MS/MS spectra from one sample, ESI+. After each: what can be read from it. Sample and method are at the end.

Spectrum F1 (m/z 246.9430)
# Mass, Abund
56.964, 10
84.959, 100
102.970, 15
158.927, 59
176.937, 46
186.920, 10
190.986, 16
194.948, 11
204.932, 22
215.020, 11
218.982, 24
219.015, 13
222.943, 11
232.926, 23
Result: Likely inorganic or metal-containing ion. Estimated probability 0.80. tR 364 s.

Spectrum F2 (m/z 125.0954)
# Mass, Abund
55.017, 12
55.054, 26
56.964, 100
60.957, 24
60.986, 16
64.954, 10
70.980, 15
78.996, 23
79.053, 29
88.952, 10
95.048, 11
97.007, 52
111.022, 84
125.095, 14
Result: Main product ions: 79.053 C6H7+, 55.054 C4H7+, 55.017 C3H3O+. Ion C8H13O+, likely [M+H]+ of C8H12O; structure open. Some main peaks are unassigned, so the spectrum may be mixed. tR 367 s.

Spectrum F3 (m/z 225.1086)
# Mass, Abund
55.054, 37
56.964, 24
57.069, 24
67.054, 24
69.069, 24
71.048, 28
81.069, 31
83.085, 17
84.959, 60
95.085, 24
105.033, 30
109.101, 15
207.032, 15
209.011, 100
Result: Fragments: 105.033 C7H5O+, 95.085 C7H11+, 81.069 C6H9+, 71.048 C4H7O+, 67.054 C5H7+, 55.054 C4H7+. Best ion formula, uncertain: C10H18NaO4+. Estimated probability 0.54. tR 373 s.

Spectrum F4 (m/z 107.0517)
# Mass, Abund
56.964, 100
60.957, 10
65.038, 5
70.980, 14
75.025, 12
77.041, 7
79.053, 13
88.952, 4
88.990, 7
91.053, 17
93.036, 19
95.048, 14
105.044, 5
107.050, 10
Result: Best ion formula, uncertain: C4H11OS+. This spectrum alone may not be enough to confirm it. Some main peaks are unassigned, so the spectrum may be mixed. tR 373 s.

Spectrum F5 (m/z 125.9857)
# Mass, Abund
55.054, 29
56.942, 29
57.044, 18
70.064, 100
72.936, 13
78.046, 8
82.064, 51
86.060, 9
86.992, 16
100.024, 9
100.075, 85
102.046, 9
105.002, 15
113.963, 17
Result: Unassigned. tR 374 s.

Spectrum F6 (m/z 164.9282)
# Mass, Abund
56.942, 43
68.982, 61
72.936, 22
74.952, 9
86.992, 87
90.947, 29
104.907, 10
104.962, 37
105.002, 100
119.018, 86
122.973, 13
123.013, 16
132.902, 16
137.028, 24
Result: Precursor loses CH4O to 132.902. tR 375 s.

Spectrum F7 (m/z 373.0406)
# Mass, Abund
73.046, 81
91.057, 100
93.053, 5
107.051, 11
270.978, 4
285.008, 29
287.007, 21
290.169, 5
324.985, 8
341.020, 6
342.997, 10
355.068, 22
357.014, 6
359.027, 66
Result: Likely siloxane background ion. Estimated probability 0.95. tR 377 s.

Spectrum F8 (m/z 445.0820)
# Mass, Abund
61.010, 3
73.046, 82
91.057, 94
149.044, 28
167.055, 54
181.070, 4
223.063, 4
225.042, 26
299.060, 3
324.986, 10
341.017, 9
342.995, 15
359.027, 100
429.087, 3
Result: Likely siloxane background ion. Estimated probability 0.95. tR 377 s.

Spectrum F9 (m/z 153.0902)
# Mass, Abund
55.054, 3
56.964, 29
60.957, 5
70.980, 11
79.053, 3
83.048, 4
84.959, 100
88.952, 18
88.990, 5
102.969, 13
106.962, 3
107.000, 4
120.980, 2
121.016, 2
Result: Best ion formula, uncertain: C9H13O2+. This spectrum alone may not be enough to confirm it. Some main peaks are unassigned, so the spectrum may be mixed. tR 377 s.

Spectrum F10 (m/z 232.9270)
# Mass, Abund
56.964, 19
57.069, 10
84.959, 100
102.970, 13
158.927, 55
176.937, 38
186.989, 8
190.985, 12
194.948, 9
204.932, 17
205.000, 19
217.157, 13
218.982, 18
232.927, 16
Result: Precursor loses CO to 204.932, C2H2O3 to 158.927. tR 378 s.

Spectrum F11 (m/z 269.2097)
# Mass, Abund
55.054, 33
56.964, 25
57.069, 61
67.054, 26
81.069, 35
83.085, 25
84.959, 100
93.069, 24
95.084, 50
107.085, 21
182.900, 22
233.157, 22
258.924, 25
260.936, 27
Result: Assigned ions: 95.084 C7H11+, 57.069 C4H9+. Best ion formula, uncertain: C16H29O3+. Estimated probability 0.81. tR 379 s.
Chance of each structure for C16H28O3 [M+H]+: COC(C)(C)CCCC(C)CC=CC(C)=CC(=O)O 0.45; Juvabiol, COC(=O)C1=CCC(C(C)CC(O)CC(C)C)CC1 0.04; not listed 0.51

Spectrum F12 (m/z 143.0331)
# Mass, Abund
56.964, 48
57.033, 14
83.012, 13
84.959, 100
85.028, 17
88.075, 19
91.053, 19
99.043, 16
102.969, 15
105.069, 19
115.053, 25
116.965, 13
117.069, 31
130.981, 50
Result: Peaks explained: 99.043 C5H7O2+, 85.028 C4H5O2+, 57.033 C3H5O+. Best ion formula, uncertain: C6H7O4+. Some main peaks are unassigned, so the spectrum may be mixed. tR 380 s.

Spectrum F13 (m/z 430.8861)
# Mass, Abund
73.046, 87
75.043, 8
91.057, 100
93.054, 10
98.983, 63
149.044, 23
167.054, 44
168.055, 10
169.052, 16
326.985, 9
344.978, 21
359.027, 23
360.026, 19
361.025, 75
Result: Fragments with one fitting formula: 93.054 C3H9O3+, 75.043 C3H7O2+. tR 380 s.

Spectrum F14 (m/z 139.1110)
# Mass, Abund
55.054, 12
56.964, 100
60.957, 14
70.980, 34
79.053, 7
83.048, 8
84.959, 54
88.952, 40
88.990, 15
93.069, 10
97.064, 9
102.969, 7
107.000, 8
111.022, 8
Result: Best ion formula, uncertain: C9H15O+. May be an in-source fragment. Some main peaks are unassigned, so the spectrum may be mixed. tR 381 s.

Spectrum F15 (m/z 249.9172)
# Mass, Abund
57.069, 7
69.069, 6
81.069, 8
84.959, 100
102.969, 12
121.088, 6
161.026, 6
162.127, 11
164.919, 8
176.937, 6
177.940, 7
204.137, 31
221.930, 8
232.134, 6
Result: Unassigned. tR 382 s.

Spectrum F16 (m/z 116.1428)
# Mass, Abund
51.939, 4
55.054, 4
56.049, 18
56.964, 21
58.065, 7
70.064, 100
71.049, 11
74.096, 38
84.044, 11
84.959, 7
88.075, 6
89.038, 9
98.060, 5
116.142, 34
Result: Peaks explained: 74.096 C4H12N+, 58.065 C3H8N+. Best ion formula, uncertain: C7H18N+. tR 385 s.

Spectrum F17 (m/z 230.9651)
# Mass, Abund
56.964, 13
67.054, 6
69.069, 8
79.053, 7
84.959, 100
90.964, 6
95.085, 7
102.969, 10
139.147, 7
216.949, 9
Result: Likely inorganic or metal-containing ion. Estimated probability 0.80. tR 387 s.

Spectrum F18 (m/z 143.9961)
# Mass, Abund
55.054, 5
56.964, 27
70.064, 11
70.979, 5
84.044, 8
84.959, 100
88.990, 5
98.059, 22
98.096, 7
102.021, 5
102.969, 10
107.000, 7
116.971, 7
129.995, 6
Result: Unassigned. tR 388 s.

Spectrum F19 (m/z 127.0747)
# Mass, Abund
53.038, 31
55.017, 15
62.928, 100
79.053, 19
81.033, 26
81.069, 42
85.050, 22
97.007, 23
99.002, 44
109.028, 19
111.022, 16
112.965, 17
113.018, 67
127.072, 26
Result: Fragment formulas: 81.069 C6H9+, 81.033 C5H5O+, 79.053 C6H7+, 55.017 C3H3O+, 53.038 C4H5+. Ion C7H11O2+, likely [M+H]+ of C7H10O2; structure open. Some main peaks are unassigned, so the spectrum may be mixed. tR 389 s.

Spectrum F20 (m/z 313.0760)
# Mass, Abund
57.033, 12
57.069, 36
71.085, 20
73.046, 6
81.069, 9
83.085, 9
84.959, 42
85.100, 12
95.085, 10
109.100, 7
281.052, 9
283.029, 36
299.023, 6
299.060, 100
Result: Fragments with one fitting formula: 85.100 C6H13+, 71.085 C5H11+, 57.069 C4H9+. tR 389 s.

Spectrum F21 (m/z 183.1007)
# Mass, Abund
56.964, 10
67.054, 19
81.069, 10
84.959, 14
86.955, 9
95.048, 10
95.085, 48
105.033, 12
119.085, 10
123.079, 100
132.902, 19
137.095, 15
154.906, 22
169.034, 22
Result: Main product ions: 123.079 C8H11O+, 95.085 C7H11+, 67.054 C5H7+. Ion C10H15O3+, likely [M+H]+ of C10H14O3; structure open. Estimated probability 0.77. tR 392 s.

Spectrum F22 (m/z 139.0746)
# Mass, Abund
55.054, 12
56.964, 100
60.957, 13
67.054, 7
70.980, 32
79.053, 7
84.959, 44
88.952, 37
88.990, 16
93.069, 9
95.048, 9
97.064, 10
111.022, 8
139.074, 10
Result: Best ion formula, uncertain: C8H11O2+. This spectrum alone may not be enough to confirm it. Some main peaks are unassigned, so the spectrum may be mixed. tR 394 s.

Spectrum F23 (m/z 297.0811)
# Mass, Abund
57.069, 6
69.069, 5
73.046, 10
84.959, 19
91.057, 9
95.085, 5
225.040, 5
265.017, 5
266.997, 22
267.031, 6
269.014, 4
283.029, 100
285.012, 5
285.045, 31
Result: Fragments with one fitting formula: 95.085 C7H11+, 69.069 C5H9+, 57.069 C4H9+. tR 397 s.

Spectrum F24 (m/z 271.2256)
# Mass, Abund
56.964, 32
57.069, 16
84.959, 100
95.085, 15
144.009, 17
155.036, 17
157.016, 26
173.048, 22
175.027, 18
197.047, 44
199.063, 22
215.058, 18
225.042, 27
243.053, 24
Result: Best ion formula, uncertain: C16H31O3+. This spectrum alone may not be enough to confirm it. Some main peaks are unassigned, so the spectrum may be mixed. tR 398 s.

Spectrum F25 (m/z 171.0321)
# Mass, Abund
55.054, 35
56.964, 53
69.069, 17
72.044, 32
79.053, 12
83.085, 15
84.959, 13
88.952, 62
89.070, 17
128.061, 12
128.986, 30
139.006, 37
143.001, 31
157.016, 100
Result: Precursor loses C2H4 to 143.001, CH4O to 139.006, C3H6 to 128.986. Fragments with one fitting formula: 79.053 C6H7+, 55.054 C4H7+. tR 402 s.

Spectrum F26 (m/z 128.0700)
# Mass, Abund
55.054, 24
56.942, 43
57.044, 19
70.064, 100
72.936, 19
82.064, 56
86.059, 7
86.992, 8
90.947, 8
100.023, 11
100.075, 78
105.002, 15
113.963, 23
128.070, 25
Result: Ranked ion formulas (unconfirmed): C6H10NO2+, score 0.81. If right, neutral C6H9NO2, [M+H]+. If C6H10NO2+: fragment formulas: 100.075 C5H10NO+, 70.064 C4H8N+. Precursor loses CO to 100.075, CH2O2 to 82.064. tR 406 s.

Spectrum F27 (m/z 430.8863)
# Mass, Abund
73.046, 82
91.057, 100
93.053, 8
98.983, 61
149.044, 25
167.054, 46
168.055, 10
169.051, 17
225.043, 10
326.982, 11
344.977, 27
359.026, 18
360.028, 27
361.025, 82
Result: Fragments with one fitting formula: 93.053 C3H9O3+. tR 410 s.

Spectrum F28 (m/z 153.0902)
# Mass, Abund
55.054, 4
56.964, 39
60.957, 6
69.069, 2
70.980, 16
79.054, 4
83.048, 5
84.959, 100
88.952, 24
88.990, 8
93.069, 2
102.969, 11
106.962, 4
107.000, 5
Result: Fragment formulas: 83.048 C5H7O+, 79.054 C6H7+. Ion C9H13O2+, likely [M+H]+ of C9H12O2; structure open. Some main peaks are unassigned, so the spectrum may be mixed. tR 410 s.

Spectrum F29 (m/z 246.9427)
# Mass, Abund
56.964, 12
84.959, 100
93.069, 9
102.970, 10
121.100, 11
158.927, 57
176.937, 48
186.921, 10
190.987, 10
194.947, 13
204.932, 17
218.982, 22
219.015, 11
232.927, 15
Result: Likely inorganic or metal-containing ion. Estimated probability 0.80. tR 411 s.

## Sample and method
Instrument: Orbitrap Fusion Lumos
Sample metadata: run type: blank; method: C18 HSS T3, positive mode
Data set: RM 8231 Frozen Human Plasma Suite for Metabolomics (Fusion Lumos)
